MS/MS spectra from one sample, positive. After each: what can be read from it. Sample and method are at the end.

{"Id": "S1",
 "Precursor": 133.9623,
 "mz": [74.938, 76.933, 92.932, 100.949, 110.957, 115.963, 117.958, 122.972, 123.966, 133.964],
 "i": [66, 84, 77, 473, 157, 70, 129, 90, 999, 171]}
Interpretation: Reads as inorganic or metal-containing ion. tR 319 s.

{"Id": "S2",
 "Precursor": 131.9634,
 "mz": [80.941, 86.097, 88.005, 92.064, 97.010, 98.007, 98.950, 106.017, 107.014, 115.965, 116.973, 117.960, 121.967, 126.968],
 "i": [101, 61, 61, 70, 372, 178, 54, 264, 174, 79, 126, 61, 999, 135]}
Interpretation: Reads as inorganic or metal-containing ion. This scan alone may not settle the call. tR 323 s.

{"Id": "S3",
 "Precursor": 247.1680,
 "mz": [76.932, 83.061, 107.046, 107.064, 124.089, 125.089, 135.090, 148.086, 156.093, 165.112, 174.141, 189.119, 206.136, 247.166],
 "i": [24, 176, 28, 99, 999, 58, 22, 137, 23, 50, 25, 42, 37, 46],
 "label": ["", "C4H7N2+", "", "", "C6H10N3+", "", "", "C8H10N3+ loss of C4H9N3", "", "C8H13N4+ loss of C4H6N2", "", "", "", "precursor"]}
Interpretation: The ion is C12H19N6+. This scan alone may not settle the call. tR 324 s.

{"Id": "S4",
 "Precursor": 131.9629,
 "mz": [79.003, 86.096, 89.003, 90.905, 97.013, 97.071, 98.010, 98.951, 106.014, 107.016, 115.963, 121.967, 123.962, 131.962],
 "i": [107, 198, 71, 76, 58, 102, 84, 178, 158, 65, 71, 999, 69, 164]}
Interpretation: Reads as inorganic or metal-containing ion. This scan alone may not settle the call. tR 325 s.

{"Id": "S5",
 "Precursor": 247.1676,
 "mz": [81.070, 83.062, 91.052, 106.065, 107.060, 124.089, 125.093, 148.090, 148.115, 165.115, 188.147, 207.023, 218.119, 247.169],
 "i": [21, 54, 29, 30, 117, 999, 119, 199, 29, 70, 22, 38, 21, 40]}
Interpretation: The ion is C12H19N6+. This scan alone may not settle the call. Much of the strong signal is not assigned to this ion. tR 325 s.

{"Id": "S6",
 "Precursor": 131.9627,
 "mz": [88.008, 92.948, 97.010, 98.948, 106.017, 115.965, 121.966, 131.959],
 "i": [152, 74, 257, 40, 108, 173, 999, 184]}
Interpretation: Reads as inorganic or metal-containing ion. tR 326 s.

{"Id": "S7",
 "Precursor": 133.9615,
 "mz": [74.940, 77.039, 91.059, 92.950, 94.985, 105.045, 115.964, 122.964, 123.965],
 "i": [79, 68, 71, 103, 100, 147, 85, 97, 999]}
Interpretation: Reads as inorganic or metal-containing ion. tR 327 s.

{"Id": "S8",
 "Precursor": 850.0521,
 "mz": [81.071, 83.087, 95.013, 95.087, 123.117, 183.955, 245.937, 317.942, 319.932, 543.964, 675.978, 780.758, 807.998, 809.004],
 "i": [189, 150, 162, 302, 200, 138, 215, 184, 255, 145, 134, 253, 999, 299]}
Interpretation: No formula scored well. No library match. tR 329 s.

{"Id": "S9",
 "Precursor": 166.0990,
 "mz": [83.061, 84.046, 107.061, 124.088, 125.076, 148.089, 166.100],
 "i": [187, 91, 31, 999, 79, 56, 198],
 "label": ["C4H7N2+ loss of C4H5NO", "C4H6NO+ loss of C4H6N2", "", "C6H10N3+ loss of C2H2O", "", "", "precursor"]}
Interpretation: Ion formula probably C8H12N3O+. This scan alone may not settle the call. tR 334 s.
Structure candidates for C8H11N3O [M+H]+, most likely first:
  1-(4,6-dimethyl-1,3,5-triazin-2-yl)propan-2-one, CC(=O)Cc1nc(C)nc(C)n1 0.11
  CC(=O)Nc1cnc(C)nc1C (in silico) 0.06
  none of these 0.83

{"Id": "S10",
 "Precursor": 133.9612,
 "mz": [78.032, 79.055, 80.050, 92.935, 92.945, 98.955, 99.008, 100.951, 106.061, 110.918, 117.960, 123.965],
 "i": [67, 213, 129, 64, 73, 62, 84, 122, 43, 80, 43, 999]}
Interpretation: Reads as inorganic or metal-containing ion. tR 338 s.

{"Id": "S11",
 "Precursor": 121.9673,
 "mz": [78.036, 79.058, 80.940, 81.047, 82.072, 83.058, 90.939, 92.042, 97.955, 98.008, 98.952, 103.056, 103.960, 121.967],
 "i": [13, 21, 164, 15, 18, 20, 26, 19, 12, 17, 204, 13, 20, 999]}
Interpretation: Reads as inorganic or metal-containing ion. tR 341 s.

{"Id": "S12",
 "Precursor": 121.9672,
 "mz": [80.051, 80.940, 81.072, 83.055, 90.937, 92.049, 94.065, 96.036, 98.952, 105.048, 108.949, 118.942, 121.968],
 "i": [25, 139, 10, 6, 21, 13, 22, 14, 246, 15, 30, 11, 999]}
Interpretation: Reads as inorganic or metal-containing ion. tR 342 s.

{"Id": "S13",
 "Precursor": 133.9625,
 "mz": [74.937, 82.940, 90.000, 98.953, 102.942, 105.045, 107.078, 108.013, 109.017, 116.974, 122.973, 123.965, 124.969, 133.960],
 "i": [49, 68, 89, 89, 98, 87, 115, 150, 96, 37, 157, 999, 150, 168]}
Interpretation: Reads as inorganic or metal-containing ion. tR 345 s.

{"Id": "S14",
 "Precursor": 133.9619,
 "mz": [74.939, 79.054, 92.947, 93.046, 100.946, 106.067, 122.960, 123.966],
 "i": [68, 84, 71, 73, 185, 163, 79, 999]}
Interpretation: Reads as inorganic or metal-containing ion. tR 346 s.

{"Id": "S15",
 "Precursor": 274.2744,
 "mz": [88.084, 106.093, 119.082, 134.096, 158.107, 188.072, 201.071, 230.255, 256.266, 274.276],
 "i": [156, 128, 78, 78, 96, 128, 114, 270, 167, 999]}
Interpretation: Ion formula probably C16H36NO2+. tR 355 s.

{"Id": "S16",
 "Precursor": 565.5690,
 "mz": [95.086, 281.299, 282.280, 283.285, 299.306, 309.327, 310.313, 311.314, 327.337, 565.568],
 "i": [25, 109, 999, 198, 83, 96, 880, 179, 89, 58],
 "label": ["", "", "C18H36NO+", "", "C18H39N2O+", "C20H41N2+", "C20H40NO+", "", "C20H43N2O+", "precursor"]}
Interpretation: Likely N-[2-(hexadecanoylamino)ethyl]octadecanamide, CCCCCCCCCCCCCCCCCC(=O)NCCNC(=O)CCCCCCCCCCCCCCC or a close isomer (C36H72N2O2, [M+H]+). Likely class: Fatty Acyls. tR 357 s.
Structure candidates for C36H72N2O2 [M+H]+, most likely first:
  N-[2-(hexadecanoylamino)ethyl]octadecanamide, CCCCCCCCCCCCCCCCCC(=O)NCCNC(=O)CCCCCCCCCCCCCCC 0.73
  none of these 0.27

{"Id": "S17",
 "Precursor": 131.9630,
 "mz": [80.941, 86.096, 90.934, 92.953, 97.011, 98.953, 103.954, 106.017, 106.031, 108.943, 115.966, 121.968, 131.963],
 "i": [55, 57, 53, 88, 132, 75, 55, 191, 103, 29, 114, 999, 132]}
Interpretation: Reads as inorganic or metal-containing ion. This scan alone may not settle the call. tR 357 s.

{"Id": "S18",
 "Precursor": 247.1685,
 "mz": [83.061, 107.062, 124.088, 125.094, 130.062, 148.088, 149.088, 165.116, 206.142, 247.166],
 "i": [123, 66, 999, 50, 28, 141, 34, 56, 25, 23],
 "label": ["C4H7N2+", "C6H7N2+", "C6H10N3+", "", "", "C8H10N3+ loss of C4H9N3", "", "", "", "precursor"]}
Interpretation: Ion formula probably C12H19N6+. tR 358 s.

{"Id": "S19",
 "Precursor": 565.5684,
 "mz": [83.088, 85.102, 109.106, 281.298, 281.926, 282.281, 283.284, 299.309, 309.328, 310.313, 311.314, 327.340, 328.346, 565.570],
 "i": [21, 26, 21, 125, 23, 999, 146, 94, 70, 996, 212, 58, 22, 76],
 "label": ["", "", "", "C18H37N2+", "", "C18H36NO+", "", "C18H39N2O+", "C20H41N2+", "C20H40NO+", "", "C20H43N2O+", "", "precursor"]}
Interpretation: Likely N-[2-(hexadecanoylamino)ethyl]octadecanamide, CCCCCCCCCCCCCCCCCC(=O)NCCNC(=O)CCCCCCCCCCCCCCC or a close isomer (C36H72N2O2, [M+H]+). tR 358 s.
Structure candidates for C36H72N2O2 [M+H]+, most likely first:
  N-[2-(hexadecanoylamino)ethyl]octadecanamide, CCCCCCCCCCCCCCCCCC(=O)NCCNC(=O)CCCCCCCCCCCCCCC 0.73
  none of these 0.27

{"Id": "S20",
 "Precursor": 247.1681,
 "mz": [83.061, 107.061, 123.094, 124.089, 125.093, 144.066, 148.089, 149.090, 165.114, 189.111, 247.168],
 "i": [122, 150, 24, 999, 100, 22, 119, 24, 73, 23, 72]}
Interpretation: Ion formula probably C12H19N6+. This scan alone may not settle the call. Much of the strong signal is not assigned to this ion. tR 359 s.

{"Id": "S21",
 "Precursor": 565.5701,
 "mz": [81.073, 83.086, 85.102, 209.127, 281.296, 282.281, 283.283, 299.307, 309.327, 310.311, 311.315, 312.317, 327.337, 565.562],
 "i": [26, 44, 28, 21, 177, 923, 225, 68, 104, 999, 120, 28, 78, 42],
 "label": ["", "C6H11+", "", "", "C18H37N2+", "C18H36NO+", "", "C18H39N2O+", "C20H41N2+", "C20H40NO+", "", "", "C20H43N2O+", "precursor"]}
Interpretation: Likely N-[2-(hexadecanoylamino)ethyl]octadecanamide, CCCCCCCCCCCCCCCCCC(=O)NCCNC(=O)CCCCCCCCCCCCCCC or a close isomer (C36H72N2O2, [M+H]+). tR 359 s.
Structure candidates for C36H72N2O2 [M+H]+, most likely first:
  N-[2-(hexadecanoylamino)ethyl]octadecanamide, CCCCCCCCCCCCCCCCCC(=O)NCCNC(=O)CCCCCCCCCCCCCCC 0.72
  none of these 0.28

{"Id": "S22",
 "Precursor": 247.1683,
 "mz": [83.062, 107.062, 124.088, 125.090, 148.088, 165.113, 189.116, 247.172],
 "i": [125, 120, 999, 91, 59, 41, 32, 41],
 "label": ["C4H7N2+", "C6H7N2+", "C6H10N3+", "", "C8H10N3+ loss of C4H9N3", "C8H13N4+ loss of C4H6N2", "", ""]}
Interpretation: Ion formula probably C12H19N6+. tR 361 s.

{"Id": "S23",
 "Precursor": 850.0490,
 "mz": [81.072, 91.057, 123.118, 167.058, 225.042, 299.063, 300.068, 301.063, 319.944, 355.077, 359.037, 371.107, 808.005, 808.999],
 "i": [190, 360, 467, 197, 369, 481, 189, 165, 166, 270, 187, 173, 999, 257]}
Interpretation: Precursor loses C3H6 to 808.005. No formula scored well. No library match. tR 365 s.

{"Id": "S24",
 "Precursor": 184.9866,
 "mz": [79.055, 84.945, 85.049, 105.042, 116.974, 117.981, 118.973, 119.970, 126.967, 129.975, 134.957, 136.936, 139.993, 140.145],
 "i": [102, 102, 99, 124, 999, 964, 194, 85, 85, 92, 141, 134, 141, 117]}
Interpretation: Reads as inorganic or metal-containing ion. This scan alone may not settle the call. tR 366 s.

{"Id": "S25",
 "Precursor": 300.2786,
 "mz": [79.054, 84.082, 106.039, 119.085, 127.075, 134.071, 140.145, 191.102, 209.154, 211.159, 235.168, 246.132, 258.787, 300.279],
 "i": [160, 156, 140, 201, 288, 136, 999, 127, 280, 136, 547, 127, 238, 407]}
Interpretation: No formula scored well. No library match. tR 368 s.

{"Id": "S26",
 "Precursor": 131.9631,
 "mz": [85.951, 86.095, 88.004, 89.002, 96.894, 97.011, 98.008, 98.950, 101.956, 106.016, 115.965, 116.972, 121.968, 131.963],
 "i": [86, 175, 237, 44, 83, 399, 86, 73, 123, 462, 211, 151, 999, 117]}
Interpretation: Reads as inorganic or metal-containing ion. This scan alone may not settle the call. tR 369 s.

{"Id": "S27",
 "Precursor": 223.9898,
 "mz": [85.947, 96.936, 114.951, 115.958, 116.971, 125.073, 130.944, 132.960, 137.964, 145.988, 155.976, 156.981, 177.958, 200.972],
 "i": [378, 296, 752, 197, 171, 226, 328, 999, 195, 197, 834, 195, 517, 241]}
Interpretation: Reads as inorganic or metal-containing ion. tR 370 s.

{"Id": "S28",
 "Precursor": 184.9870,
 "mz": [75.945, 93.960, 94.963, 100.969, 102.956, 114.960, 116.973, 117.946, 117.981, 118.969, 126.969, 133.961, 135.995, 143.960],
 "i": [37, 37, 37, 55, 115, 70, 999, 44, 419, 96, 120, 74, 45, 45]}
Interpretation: Reads as inorganic or metal-containing ion. tR 371 s.

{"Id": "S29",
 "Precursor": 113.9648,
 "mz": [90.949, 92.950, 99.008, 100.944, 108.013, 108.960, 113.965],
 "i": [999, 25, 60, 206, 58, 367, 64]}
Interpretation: Reads as iron adduct ion (FeC2H4NO+). This scan alone may not settle the call. tR 373 s.

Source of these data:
Instrument: maXis
Run details: run type: blank
Project: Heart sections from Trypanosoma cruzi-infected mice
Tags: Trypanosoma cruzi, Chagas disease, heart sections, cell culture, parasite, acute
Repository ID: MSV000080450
